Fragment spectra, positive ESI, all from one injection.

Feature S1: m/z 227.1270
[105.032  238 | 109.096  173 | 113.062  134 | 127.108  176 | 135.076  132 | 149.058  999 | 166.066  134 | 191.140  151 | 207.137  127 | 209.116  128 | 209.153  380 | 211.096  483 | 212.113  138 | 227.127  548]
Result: Tentative composition C12H19O4+. This scan alone may not settle the call. Much of the strong signal is not assigned to this ion. Eluted at 266 s.

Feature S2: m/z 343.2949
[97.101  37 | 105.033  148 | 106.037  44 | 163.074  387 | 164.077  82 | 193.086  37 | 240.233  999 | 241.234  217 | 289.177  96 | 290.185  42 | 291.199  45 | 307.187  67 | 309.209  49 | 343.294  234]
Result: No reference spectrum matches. Formula candidates: C19H39N2O3+ 0.34. Eluted at 287 s.

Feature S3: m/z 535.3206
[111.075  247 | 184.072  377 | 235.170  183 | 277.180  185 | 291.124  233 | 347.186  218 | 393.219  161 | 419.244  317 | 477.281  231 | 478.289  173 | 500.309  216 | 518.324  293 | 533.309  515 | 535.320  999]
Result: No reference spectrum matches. No formula scored well. Eluted at 288 s.

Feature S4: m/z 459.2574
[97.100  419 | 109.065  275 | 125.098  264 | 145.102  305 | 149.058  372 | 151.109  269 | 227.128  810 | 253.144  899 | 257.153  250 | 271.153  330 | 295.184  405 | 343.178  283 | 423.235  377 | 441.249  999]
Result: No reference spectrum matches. No formula scored well. Precursor loses 2 H2O to 423.235. Low-mass fragments fit 145.102 C11H13+, 109.065 C7H9O+, 97.100 C7H13+. Eluted at 289 s.

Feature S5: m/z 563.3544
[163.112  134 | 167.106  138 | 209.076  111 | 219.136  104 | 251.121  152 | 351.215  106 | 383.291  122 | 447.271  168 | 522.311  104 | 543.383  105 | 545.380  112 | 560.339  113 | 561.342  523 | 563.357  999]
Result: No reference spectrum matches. No formula scored well. Precursor loses C6H12O6 to 383.291. Eluted at 296 s.

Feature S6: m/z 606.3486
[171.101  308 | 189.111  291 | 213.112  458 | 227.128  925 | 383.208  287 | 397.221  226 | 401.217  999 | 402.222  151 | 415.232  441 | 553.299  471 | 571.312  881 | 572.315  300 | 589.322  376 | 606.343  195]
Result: Tentative composition C29H52NO12+. Eluted at 309 s.
Peaks: m/z 171.101 C9H15O3+; m/z 189.111 C9H17O4+; m/z 213.112 C11H17O4+; m/z 227.128 C12H19O4+; m/z 397.221 C21H33O7+; m/z 401.217 C20H33O8+; m/z 415.232 C21H35O8+; m/z 553.299 C29H45O10+; m/z 571.312 C29H47O11+; m/z 589.322 C29H49O12+; m/z 606.343 C29H52NO12+ precursor

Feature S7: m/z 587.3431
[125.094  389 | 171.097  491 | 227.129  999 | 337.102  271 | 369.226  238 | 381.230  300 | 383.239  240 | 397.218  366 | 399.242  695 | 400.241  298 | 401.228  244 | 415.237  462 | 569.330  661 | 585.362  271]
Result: Tentative composition C30H51O11+. This spectrum alone may not be enough to confirm it. Eluted at 342 s.

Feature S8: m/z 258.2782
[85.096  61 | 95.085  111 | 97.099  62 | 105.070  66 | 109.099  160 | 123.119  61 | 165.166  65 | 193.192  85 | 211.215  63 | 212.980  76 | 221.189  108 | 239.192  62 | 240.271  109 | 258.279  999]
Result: Tentative composition C16H36NO+. This scan alone may not settle the call. Eluted at 343 s.

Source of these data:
Source: Homo sapiens
Instrument: maXis
Preparation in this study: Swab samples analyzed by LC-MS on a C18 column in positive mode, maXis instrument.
Material: skin swab, eye
Method: C18 column, positive mode, maXis
Dataset: Surferbiome London
